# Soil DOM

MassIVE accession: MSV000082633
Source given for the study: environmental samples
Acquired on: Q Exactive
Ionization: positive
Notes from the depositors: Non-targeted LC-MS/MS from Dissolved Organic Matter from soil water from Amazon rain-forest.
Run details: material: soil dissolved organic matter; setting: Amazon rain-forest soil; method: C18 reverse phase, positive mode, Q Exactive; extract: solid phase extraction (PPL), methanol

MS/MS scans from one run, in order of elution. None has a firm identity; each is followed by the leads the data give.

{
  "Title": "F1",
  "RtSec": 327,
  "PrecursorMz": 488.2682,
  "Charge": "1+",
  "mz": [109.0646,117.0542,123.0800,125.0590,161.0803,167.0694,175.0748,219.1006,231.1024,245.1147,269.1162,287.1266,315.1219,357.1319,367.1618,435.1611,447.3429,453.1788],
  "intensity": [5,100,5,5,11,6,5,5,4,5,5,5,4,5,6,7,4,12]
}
Fragments with one fitting formula: 161.0803 C7H13O4+, 117.0542 C5H9O3+.

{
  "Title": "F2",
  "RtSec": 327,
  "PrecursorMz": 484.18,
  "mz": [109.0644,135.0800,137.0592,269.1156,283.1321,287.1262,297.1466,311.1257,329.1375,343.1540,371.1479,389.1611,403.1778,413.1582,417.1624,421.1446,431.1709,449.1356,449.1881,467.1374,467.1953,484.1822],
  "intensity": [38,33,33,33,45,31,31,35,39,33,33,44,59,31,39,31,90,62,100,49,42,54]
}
Fragments with one fitting formula: 137.0592 C8H9O2+, 135.0800 C9H11O+, 109.0644 C7H9O+.

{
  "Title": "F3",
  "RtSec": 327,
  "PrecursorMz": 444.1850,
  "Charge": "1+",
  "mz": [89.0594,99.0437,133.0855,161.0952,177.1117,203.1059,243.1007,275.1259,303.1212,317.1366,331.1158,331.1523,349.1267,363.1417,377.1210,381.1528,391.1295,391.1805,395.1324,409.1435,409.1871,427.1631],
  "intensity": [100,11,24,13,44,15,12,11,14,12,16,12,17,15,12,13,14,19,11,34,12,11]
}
Fragments with one fitting formula: 133.0855 C6H13O3+, 99.0437 C5H7O2+, 89.0594 C4H9O2+.

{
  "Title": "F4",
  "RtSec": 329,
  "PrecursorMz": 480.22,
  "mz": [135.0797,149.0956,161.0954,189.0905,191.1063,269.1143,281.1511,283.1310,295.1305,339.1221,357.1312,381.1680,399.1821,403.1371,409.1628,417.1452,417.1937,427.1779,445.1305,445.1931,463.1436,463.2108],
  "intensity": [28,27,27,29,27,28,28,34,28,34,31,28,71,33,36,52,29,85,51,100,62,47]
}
Fragments with one fitting formula: 149.0956 C10H13O+, 135.0797 C9H11O+.

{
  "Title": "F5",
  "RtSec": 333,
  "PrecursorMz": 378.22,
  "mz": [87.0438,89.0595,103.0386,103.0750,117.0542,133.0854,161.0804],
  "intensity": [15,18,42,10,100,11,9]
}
Fragments with one fitting formula: 161.0804 C7H13O4+, 133.0854 C6H13O3+, 117.0542 C5H9O3+, 103.0750 C5H11O2+, 103.0386 C4H7O3+, 89.0595 C4H9O2+, 87.0438 C4H7O2+.

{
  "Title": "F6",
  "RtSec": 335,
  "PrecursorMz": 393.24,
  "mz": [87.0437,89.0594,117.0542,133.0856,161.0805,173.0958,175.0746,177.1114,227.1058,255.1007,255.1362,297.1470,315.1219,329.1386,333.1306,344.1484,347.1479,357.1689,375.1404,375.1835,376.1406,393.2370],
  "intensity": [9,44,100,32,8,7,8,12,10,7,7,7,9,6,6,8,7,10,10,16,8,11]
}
Fragments with one fitting formula: 161.0805 C7H13O4+, 133.0856 C6H13O3+, 117.0542 C5H9O3+, 89.0594 C4H9O2+, 87.0437 C4H7O2+.

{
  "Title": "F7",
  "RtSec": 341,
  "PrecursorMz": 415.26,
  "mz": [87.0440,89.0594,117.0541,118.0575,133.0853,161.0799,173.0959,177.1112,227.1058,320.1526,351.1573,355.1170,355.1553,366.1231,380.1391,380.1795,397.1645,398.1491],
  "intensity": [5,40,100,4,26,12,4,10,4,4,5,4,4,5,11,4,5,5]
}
Fragments with one fitting formula: 133.0853 C6H13O3+, 117.0541 C5H9O3+, 89.0594 C4H9O2+, 87.0440 C4H7O2+.

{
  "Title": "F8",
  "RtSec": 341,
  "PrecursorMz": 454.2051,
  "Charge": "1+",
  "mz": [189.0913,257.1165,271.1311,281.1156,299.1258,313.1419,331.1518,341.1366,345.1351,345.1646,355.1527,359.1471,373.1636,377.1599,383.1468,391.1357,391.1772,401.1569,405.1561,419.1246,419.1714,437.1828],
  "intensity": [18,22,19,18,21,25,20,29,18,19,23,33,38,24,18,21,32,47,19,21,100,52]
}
Unassigned.
